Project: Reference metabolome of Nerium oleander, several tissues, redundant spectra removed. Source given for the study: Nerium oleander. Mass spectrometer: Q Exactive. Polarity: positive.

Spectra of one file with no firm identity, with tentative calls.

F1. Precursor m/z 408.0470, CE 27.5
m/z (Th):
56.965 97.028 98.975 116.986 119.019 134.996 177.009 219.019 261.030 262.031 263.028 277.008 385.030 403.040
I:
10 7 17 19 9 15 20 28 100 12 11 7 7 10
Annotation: Reads as metal adduct ion. Estimated probability 0.54.

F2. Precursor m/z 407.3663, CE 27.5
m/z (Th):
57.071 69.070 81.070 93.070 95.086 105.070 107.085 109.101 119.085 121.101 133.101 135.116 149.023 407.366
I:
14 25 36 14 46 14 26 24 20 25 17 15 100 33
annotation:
[C4H9+] [C5H9+] [C6H9+] [C7H9+] [C7H11+] [C8H9+] [C8H11+] [C8H13+] [C9H11+] [C9H13+] [C10H13+] [C10H15+] - [C30H47+ precursor]
Annotation: The ion is C30H47+. Estimated probability 0.97.

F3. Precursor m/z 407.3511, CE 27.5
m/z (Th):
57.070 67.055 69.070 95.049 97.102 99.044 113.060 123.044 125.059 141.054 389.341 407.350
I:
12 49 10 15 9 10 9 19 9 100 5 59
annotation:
[C4H9+] [C5H7+] [C5H9+] [C6H7O+] [C7H13+] [C5H7O2+] [C6H9O2+] [C7H7O2+] [C7H9O2+] [C7H9O3+] [C26H45O2+] [C26H47O3+ precursor]
Annotation: C26H47O3+; most likely C26H46O3 as [M+H]+. No structure assigned. Estimated probability 0.82.
Possible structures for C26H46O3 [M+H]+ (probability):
- 2-heptadecyl-4-hydroxy-2,3,4,6,7,8-hexahydrochromen-5-one, CCCCCCCCCCCCCCCCCC1CC(O)C2=C(CCCC2=O)O1, p=11%
- CC(C)CCCC(C)CCCC(C)CCCC1(C)CCC2=C(CCC(O)C2=O)O1 (in silico), p=7%
- 3-henicos-1-enyloxane-2,6-dione, CCCCCCCCCCCCCCCCCCCC=CC1CCC(=O)OC1=O, p=3%
- none of these, p=79%

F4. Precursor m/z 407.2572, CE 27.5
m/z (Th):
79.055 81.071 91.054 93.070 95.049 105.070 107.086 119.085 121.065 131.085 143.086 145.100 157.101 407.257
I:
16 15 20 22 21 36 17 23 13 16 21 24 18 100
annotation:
[C6H7+] [C6H9+] [C7H7+] [C7H9+] [C6H7O+] [C8H9+] [C8H11+] [C9H11+] [C8H9O+] [C10H11+] [C11H11+] [C11H13+] [C12H13+] [C27H35O3+ precursor]
Annotation: Tentative composition C27H35O3+. Estimated probability 0.84.

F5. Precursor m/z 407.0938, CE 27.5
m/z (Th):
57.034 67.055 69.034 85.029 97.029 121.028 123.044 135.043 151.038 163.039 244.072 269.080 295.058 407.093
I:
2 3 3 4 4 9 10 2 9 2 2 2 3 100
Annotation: By mass alone: 123.044 C7H7O2+, 97.029 C5H5O2+, 85.029 C4H5O2+, 69.034 C4H5O+, 67.055 C5H7+.

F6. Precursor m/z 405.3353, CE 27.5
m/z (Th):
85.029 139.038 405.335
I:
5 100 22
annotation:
[C4H5O2+] [C7H7O3+] [C26H45O3+ precursor]
Annotation: C26H45O3+; most likely C26H44O3 as [M+H]+. No structure assigned. Estimated probability 0.78.

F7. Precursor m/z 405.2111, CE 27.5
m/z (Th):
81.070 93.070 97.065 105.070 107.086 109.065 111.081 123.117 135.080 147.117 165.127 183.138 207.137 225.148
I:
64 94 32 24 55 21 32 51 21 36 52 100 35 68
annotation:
[C6H9+] [C7H9+] [C6H9O+] [C8H9+] [C8H11+] [C7H9O+] [C7H11O+] [C9H15+] [C9H11O+] [C11H15+] [C11H17O+] [C11H19O2+] [C13H19O2+] [C13H21O3+]
Annotation: C19H33O9+; most likely C19H32O9 as [M+H]+. No structure assigned. Estimated probability 0.84.

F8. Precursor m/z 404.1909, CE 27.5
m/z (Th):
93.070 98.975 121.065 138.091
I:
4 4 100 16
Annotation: By mass alone: 138.091 C8H12NO+, 121.065 C8H9O+.

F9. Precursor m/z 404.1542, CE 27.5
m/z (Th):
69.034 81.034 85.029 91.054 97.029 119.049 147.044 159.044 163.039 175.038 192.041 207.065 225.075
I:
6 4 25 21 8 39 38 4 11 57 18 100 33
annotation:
[C4H5O+] [C5H5O+] [C4H5O2+] [C7H7+] [C5H5O2+] [C8H7O+] [C9H7O2+] [C10H7O2+] [C9H7O3+] [C10H7O3+] [C10H8O4+•] [C11H11O4+] [C11H13O5+]
Annotation: [M+NH4]+ of C17H22O10; a weak lead is Sinapic acid O-glucoside, COc1cc(C=CC(=O)O)cc(OC)c1OC1OC(CO)C(O)C(O)C1O or something close to it. Estimated probability 0.52.
Possible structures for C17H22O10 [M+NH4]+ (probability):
- Sinapic acid O-glucoside, COc1cc(C=CC(=O)O)cc(OC)c1OC1OC(CO)C(O)C(O)C1O, p=44%
- Sinapoylhexoside, COc1cc(C=CC(=O)OC2OC(CO)C(O)C(O)C2O)cc(OC)c1O, p=40%
- none of these, p=16%

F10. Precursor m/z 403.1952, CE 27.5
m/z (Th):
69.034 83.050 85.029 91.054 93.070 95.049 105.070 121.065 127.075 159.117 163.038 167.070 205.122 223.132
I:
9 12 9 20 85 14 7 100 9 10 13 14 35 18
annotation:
[C4H5O+] [C5H7O+] [C4H5O2+] [C7H7+] [C7H9+] [C6H7O+] [C8H9+] [C8H9O+] [C7H11O2+] [C12H15+] [C9H7O3+] [C9H11O3+] [C13H17O2+] [C13H19O3+]
Annotation: C19H31O9+; most likely C19H30O9 as [M+H]+. No structure assigned. Estimated probability 0.80.

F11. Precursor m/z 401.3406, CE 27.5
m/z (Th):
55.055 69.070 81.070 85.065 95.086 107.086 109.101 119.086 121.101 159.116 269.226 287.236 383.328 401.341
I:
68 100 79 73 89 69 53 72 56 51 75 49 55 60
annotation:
[C4H7+] [C5H9+] [C6H9+] [C5H9O+] [C7H11+] [C8H11+] [C8H13+] [C9H11+] [C9H13+] [C12H15+] [C20H29+] [C20H31O+] - [C27H45O2+ precursor]
Annotation: C27H45O2+; most likely C27H44O2 as [M+H]+. No structure assigned. Estimated probability 0.78.
Possible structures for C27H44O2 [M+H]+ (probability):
- 5alpha-Cholestane-3,6-dione, CC(C)CCCC(C)C1CCC2C3CC(=O)C4CC(=O)CCC4(C)C3CCC12C, p=13%
- CC(C)CCCC(C)C1CCC2C3CCC4(O)C(=O)C=CCC4(C)C3CCC12C, p=7%
- CC(C)CCCC(C)C1CCC2C3C(C=O)=C4CC(O)CCC4(C)C3CCC12C, p=4%
- alfacalcidol, C=C1C(=CC=C2CCCC3(C)C2CCC3C(C)CCCC(C)C)CC(O)CC1O, p=4%
- CC(C)CCCC(C)C1CCC2C3CCC45OC4C(=O)CCC5(C)C3CCC12C, p=3%
- none of these, p=69%

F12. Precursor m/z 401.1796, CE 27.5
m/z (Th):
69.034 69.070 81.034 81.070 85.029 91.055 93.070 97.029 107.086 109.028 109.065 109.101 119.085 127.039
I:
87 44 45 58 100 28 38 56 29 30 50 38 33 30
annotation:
[C4H5O+] [C5H9+] [C5H5O+] [C6H9+] [C4H5O2+] [C7H7+] [C7H9+] [C5H5O2+] [C8H11+] [C6H5O2+] [C7H9O+] [C8H13+] [C9H11+] [C6H7O3+]
Annotation: C19H29O9+; most likely C19H28O9 as [M+H]+. No structure assigned. Estimated probability 0.88.

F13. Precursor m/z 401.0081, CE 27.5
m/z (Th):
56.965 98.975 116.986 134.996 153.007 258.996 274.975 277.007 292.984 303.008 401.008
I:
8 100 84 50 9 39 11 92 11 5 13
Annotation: Likely calcium adduct ion: CaC13H15NO9S+. Estimated probability 0.72.

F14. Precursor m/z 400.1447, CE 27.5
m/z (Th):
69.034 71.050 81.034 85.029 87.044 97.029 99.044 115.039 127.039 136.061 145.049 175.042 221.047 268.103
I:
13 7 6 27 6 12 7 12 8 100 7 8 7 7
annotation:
[C4H5O+] [C4H7O+] [C5H5O+] [C4H5O2+] [C4H7O2+] [C5H5O2+] [C5H7O2+] [C5H7O3+] [C6H7O3+] [C5H6N5+] [C6H9O4+] - - [C10H14N5O4+]
Annotation: C15H22N5O8+; most likely C15H21N5O8 as [M+H]+. No structure assigned. Likely class: Purine nucleosides. Estimated probability 0.89.
Possible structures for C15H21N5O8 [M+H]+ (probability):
- Nc1ncnc2c1ncn2C1OC(COC2OC(CO)C(O)C2O)C(O)C1O, p=33%
- Nc1ncnc2c1ncn2C1OC(CO)C(OC2OC(CO)C(O)C2O)C1O, p=18%
- Nc1ncnc2c1ncn2C1OC(CO)C(O)C1OC1OC(CO)C(O)C1O, p=11%
- Nc1ncnc2c1ncn2C1OC(COC2OCC(O)C(O)C2O)C(O)C1O, p=4%
- OCC1OC(Nc2ncnc3c2ncn3C2OC(CO)C(O)C2O)C(O)C1O, p=4%
- none of these, p=30%

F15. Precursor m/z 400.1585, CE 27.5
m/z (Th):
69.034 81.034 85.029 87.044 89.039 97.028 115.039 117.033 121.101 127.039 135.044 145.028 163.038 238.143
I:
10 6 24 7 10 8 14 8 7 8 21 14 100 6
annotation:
[C4H5O+] [C5H5O+] [C4H5O2+] [C4H7O2+] [C7H5+] [C5H5O2+] [C5H7O3+] [C8H5O+] [C9H13+] [C6H7O3+] [C8H7O2+] [C9H5O2+] [C9H7O3+] [C13H20NO3+]
Annotation: C18H26NO9+; most likely C18H22O9 as [M+NH4]+. No structure assigned. Estimated probability 0.74.

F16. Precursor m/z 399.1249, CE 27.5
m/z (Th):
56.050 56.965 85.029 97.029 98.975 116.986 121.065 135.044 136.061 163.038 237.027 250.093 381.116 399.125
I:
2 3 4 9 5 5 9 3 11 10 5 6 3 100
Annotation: By mass alone: 121.065 C8H9O+, 97.029 C5H5O2+, 85.029 C4H5O2+.

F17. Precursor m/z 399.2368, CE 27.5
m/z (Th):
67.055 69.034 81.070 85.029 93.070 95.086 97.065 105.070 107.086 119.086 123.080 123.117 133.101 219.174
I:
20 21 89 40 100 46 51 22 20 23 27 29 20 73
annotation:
[C5H7+] [C4H5O+] [C6H9+] [C4H5O2+] [C7H9+] [C7H11+] [C6H9O+] [C8H9+] [C8H11+] [C9H11+] [C8H11O+] [C9H15+] [C10H13+] [C15H23O+]
Annotation: C21H35O7+; most likely C21H34O7 as [M+H]+. No structure assigned. Estimated probability 0.74.

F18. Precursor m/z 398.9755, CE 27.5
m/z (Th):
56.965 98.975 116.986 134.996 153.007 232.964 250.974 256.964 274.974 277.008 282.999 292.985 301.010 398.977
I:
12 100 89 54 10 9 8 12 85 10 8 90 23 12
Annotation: Reads as inorganic or metal-containing ion. Estimated probability 0.80.

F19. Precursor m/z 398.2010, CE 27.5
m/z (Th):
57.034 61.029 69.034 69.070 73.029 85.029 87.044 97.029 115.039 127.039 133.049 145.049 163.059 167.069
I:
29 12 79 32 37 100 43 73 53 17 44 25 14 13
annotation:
[C3H5O+] [C2H5O2+] [C4H5O+] [C5H9+] [C3H5O2+] [C4H5O2+] [C4H7O2+] [C5H5O2+] [C5H7O3+] [C6H7O3+] [C5H9O4+] [C6H9O4+] [C6H11O5+] [C9H11O3+]
Annotation: [M+NH4]+ of C16H28O10; a weak lead is 3-Methyl-3-butenyl apiosyl-(1->6)-glucoside, C=C(C)CCOC1OC(COC2OCC(O)(CO)C2O)C(O)C(O)C1O or something close to it. Estimated probability 0.51.
Possible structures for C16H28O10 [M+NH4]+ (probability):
- 3-Methyl-3-butenyl apiosyl-(1->6)-glucoside, C=C(C)CCOC1OC(COC2OCC(O)(CO)C2O)C(O)C(O)C1O, p=10%
- none of these, p=90%

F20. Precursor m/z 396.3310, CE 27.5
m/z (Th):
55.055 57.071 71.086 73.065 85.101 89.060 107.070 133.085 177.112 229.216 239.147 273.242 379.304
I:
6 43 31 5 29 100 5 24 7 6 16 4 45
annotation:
[C4H7+] [C4H9+] [C5H11+] [C4H9O+] [C6H13+] [C4H9O2+] [C4H11O3+] [C6H13O3+] [C8H17O4+] - - - [C20H43O6+]
Annotation: [M+NH4]+ of C20H42O6; a weak lead is 2-[2-[2-[2-(2-decoxyethoxy)ethoxy]ethoxy]ethoxy]ethanol, CCCCCCCCCCOCCOCCOCCOCCOCCO or something close to it. Estimated probability 0.52.
Possible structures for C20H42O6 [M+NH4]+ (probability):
- 2-[2-[2-[2-(2-decoxyethoxy)ethoxy]ethoxy]ethoxy]ethanol, CCCCCCCCCCOCCOCCOCCOCCOCCO, p=52%
- CCCCC(C)CCCCOCCOCCOCCOCCOCCO, p=6%
- CCCCCCC(C)CCOCCOCCOCCOCCOCCO, p=5%
- CC(C)CCCCCCCOCCOCCOCCOCCOCCO, p=4%
- CCCCCC(C)CCCOCCOCCOCCOCCOCCO, p=4%
- none of these, p=29%

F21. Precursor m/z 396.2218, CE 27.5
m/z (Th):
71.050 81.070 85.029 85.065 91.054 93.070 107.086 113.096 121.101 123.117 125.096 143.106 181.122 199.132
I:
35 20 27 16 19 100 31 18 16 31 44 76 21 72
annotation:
[C4H7O+] [C6H9+] [C4H5O2+] [C5H9O+] [C7H7+] [C7H9+] [C8H11+] [C7H13O+] [C9H13+] [C9H15+] [C8H13O+] [C8H15O2+] [C11H17O2+] [C11H19O3+]
Annotation: Tentative composition C17H34NO9+. Estimated probability 0.82.

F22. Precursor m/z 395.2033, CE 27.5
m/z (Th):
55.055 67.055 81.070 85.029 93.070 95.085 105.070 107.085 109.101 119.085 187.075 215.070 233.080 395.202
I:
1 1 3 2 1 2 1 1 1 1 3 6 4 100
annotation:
[C4H7+] [C5H7+] [C6H9+] [C4H5O2+] [C7H9+] [C7H11+] [C8H9+] [C8H11+] [C8H13+] [C9H11+] [C12H11O2+] [C13H11O3+] - [C19H32NaO7+ precursor]
Annotation: Tentative composition C19H32NaO7+. This spectrum alone may not be enough to confirm it. Estimated probability 0.62.

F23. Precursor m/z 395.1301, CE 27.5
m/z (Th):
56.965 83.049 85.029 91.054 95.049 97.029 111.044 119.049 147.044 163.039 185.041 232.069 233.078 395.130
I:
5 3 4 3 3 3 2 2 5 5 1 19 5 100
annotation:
- [C5H7O+] [C4H5O2+] [C7H7+] [C6H7O+] [C5H5O2+] [C6H7O2+] [C8H7O+] [C9H7O2+] [C9H7O3+] [C6H10NaO5+] [C11H13NaO4+•] [C11H14NaO4+] [C17H24NaO9+ precursor]
Annotation: [M+Na]+ of C17H24O9; probably Syringin, COc1cc(C=CCO)cc(OC)c1OC1OC(CO)C(O)C(O)C1O or a near isomer. Estimated probability 0.78.
Possible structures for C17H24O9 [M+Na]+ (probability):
- Syringin, COc1cc(C=CCO)cc(OC)c1OC1OC(CO)C(O)C(O)C1O, p=78%
- COc1ccc(C=CCO)c(OC)c1OC1OC(CO)C(O)C(O)C1O, p=4%
- C=CC(O)c1cc(OC)c(OC2OC(CO)C(O)C(O)C2O)c(OC)c1, p=3%
- none of these, p=15%

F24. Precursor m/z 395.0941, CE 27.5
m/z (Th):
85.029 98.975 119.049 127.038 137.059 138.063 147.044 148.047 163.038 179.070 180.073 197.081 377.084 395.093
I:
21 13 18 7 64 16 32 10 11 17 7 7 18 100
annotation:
[C4H5O2+] - [C8H7O+] [C6H7O3+] [C8H9O2+] - [C9H7O2+] - [C9H7O3+] [C10H11O3+] - [C10H13O4+] [C16H18NaO9+] [C16H20NaO10+ precursor]
Annotation: Tentative composition C16H20NaO10+. Estimated probability 0.62.

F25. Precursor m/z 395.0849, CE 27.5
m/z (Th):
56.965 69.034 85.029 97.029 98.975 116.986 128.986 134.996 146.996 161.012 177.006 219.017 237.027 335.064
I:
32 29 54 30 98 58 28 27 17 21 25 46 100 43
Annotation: Losses from the precursor: C2H4O2 to 335.064. By mass alone: 97.029 C5H5O2+, 85.029 C4H5O2+.

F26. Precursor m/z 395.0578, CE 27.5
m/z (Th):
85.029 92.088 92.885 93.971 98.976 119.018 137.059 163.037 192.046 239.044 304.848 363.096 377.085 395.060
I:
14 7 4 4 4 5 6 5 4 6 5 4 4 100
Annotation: By mass alone: 85.029 C4H5O2+.

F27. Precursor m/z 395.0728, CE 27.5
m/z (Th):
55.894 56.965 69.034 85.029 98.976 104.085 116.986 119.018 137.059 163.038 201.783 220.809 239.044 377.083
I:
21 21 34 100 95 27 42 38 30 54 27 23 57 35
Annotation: By mass alone: 85.029 C4H5O2+, 69.034 C4H5O+.

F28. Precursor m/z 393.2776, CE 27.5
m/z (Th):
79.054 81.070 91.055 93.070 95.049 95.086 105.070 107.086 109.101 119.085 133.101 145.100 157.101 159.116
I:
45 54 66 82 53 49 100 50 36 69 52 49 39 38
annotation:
[C6H7+] [C6H9+] [C7H7+] [C7H9+] [C6H7O+] [C7H11+] [C8H9+] [C8H11+] [C8H13+] [C9H11+] [C10H13+] [C11H13+] [C12H13+] [C12H15+]
Annotation: C27H37O2+; most likely C27H36O2 as [M+H]+. No structure assigned. Likely class: Prenol lipids. Estimated probability 0.72.
Possible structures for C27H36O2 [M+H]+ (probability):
- 3-hydroxy-10'-apo-alpha-carotenal, CC(C=CC=O)=CC=CC=C(C)C=CC=C(C)C=CC1C(C)=CC(O)CC1(C)C, p=37%
- none of these, p=63%

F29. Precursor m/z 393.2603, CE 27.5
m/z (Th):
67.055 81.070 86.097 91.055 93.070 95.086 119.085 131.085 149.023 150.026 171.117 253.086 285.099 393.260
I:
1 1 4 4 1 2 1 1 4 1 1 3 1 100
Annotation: By mass alone: 171.117 C13H15+, 131.085 C10H11+, 119.085 C9H11+, 95.086 C7H11+, 91.055 C7H7+, 86.097 C5H12N+, 81.070 C6H9+, 67.055 C5H7+. Often a marker: 91.055 (benzyl or tropylium), 86.097 (leucine or isoleucine immonium); isomers are possible.
